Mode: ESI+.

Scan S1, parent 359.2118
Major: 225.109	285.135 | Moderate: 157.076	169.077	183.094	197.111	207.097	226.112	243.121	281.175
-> By mass alone: 157.076 C10H9N2+. No confident formula. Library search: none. It comes off at 6.1 min.

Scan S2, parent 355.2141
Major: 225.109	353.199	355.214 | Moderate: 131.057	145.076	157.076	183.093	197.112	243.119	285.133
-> By mass alone: 157.076 C10H9N2+, 145.076 C9H9N2+. No confident formula. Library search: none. It comes off at 6.2 min.

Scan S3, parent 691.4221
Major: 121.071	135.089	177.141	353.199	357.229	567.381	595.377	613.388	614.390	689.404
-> No confident formula. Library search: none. It comes off at 6.3 min.

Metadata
Sample origin: Sarcophyton glaucum
MS platform: maXis
Study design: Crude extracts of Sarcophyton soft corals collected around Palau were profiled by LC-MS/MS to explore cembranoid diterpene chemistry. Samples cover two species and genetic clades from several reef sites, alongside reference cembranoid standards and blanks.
Method: C18 reverse phase, ESI positive, maXis
Strain: S. glaucum clade F
Latitude and longitude as deposited: 7.18 N, 134.36 E
Material: soft coral crude extract
Setting: Wonder Channel
Extract: dichloromethane-methanol (1:1)
Study: Sarcophyton coral samples from Palau
Keywords: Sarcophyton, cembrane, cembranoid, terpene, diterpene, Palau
